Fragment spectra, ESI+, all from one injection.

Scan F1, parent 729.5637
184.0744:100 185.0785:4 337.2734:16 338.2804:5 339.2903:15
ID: Tentative composition C41H79NO7P+. What was isolated is the M+1 isotope of that ion. RT 10.9 min.

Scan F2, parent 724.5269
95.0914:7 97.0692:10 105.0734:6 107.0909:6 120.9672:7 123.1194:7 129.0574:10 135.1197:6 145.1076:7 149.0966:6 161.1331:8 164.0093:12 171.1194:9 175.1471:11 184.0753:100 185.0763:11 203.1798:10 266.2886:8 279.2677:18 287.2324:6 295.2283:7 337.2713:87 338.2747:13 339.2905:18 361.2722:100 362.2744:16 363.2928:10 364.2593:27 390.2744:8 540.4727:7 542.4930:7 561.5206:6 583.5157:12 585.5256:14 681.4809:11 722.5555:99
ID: Composition C41H75NO7P+; not identified further. A better scan would help confirm this. RT 11.1 min.

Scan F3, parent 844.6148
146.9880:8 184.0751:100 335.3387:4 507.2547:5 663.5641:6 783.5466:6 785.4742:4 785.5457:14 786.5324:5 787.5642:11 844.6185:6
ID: Tentative composition C50H87NO7P+. A better scan would help confirm this. RT 11.0 min.

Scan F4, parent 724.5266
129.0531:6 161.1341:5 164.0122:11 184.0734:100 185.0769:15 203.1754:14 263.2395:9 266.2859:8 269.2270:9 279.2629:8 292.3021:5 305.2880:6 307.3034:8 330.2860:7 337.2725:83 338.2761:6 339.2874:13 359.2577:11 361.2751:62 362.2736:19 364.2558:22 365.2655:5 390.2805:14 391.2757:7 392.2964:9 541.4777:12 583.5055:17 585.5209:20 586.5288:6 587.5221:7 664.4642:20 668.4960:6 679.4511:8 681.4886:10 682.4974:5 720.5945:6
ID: Composition C41H75NO7P+; not identified further. A better scan would help confirm this. RT 10.6 min.
Fragment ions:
  266.2859 C18H36N+
  269.2270 C20H29+
  359.2577 C23H35O3+
  361.2751 C23H37O3+
  390.2805 C27H36NO+
  392.2964 C27H38NO+
  681.4886 C39H70O7P+ (loss of C2H5N)

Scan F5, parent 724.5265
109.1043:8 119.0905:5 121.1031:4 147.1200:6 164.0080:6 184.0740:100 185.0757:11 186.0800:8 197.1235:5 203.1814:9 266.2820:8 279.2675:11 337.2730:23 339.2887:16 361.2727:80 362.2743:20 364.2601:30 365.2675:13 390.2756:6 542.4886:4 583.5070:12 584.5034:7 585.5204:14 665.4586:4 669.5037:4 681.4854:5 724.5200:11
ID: Composition C41H75NO7P+; not identified further. A better scan would help confirm this. RT 11.2 min.

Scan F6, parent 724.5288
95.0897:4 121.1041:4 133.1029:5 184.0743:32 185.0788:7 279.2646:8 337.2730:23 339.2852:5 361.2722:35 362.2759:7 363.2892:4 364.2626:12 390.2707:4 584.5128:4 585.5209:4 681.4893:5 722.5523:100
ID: Tentative composition C41H75NO7P+. A better scan would help confirm this. RT 11.1 min.

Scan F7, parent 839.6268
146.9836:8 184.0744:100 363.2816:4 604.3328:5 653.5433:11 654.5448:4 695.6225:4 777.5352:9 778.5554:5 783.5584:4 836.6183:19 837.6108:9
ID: Likely formula C47H84NO8P ([M+NH4]+, ion C47H88N2O8P+). RT 10.4 min.

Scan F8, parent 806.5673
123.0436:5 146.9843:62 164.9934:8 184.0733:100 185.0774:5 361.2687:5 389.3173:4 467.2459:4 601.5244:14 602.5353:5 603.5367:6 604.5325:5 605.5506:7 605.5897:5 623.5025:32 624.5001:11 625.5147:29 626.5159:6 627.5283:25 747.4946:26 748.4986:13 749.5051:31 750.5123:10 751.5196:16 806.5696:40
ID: Likely formula C46H80NO8P ([M+H]+, ion C46H81NO8P+). Likely class: Glycerophospholipids. RT 11.2 min.
Fragment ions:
  123.0436 C7H7O2+
  146.9843 C4H4O4P+
  601.5244 C42H67NO+•
  603.5367 C39H71O4+
  604.5325 C38H70NO4+
  605.5506 C39H73O4+
  605.5897 C40H77O3+
  751.5196 C42H74NO8P+•
  806.5696 C46H81NO8P+ (precursor)

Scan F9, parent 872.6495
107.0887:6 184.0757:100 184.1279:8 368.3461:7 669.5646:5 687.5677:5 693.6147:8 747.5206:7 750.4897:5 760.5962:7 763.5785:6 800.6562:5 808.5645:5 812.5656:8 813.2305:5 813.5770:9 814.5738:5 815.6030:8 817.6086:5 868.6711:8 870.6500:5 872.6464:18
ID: Likely formula C52H90NO7P ([M+H]+, ion C52H91NO7P+). A better scan would help confirm this. RT 10.5 min.
Fragment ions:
  763.5785 C49H80O4P+ (loss of C3H11NO3)
  814.5738 C48H81NO7P+ (loss of C4H10)
  872.6464 C52H91NO7P+ (precursor)

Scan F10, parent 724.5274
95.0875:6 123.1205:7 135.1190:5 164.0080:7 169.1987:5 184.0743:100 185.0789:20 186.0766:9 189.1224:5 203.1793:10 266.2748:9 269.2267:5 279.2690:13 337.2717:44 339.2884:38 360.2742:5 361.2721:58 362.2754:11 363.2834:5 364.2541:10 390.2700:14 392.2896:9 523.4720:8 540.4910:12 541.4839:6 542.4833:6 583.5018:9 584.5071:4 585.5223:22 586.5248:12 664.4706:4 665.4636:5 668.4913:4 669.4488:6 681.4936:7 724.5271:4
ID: Composition C41H75NO7P+; not identified further. RT 10.6 min.

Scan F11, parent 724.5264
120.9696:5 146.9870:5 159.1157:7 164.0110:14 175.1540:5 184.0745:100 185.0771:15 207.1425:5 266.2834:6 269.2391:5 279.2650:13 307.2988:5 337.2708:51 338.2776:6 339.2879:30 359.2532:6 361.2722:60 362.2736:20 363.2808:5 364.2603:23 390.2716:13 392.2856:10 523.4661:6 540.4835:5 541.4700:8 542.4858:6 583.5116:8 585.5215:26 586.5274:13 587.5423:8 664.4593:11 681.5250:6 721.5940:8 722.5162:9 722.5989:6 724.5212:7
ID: Composition C41H75NO7P+; not identified further. A better scan would help confirm this. RT 10.5 min.

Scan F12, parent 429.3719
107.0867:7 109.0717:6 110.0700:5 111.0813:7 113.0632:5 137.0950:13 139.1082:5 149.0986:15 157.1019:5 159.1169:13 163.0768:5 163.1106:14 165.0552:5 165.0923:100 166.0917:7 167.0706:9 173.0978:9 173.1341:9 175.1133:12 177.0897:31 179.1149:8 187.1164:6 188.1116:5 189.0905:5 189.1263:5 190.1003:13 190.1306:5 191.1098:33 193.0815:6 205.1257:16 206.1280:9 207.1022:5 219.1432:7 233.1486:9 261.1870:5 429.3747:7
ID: Composition C29H49O2+; not identified further. RT 11.0 min.

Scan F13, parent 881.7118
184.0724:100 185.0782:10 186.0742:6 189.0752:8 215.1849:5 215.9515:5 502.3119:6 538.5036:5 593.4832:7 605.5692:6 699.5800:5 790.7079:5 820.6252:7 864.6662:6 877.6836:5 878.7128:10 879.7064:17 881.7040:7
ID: Tentative composition C51H98N2O7P+. A better scan would help confirm this. RT 10.7 min.

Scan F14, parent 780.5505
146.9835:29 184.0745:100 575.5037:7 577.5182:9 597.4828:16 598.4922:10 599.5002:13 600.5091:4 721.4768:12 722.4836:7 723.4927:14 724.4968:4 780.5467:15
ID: Tentative composition C42H80NNaO8P+. RT 11.3 min.
Fragment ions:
  599.5002 C37H68NaO4+ (loss of C5H12NO4P)
  600.5091 C33H72NNaO4P+ (loss of C9H8O4)
  723.4927 C39H73NaO8P+ (loss of C3H7N)
  780.5467 C42H80NNaO8P+ (precursor)

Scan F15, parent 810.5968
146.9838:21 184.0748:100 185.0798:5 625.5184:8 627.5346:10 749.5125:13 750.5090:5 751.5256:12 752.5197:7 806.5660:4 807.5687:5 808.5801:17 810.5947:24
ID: Likely formula C46H84NO8P ([M+H]+, ion C46H85NO8P+). A better scan would help confirm this. RT 10.9 min.
Fragment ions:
  146.9838 C4H4O4P+
  627.5346 C41H71O4+ (loss of C5H14NO4P)
  810.5947 C46H85NO8P+ (precursor)

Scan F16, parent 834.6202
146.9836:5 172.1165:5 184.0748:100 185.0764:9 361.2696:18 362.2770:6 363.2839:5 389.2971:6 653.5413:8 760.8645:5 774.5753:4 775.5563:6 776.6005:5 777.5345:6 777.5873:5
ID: Tentative composition C45H89NO10P+. RT 10.6 min.
Candidates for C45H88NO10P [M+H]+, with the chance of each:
  20% CCCCCCCCCCCCCCCCCC(=O)OCC(COP(=O)([O-])OCC[N+](C)(C)C)OC(=O)CCCCCCOC(=O)C(CCCCC)CCCCC
  80% other

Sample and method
Organism or sample type: Homo sapiens
MS platform: maXis
Extract: ethyl acetate and methanol
Clinical group: cystic fibrosis
Method: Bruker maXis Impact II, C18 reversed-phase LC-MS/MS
Material: sputum
Study: Longitudinal CF Sputum Samples
MassIVE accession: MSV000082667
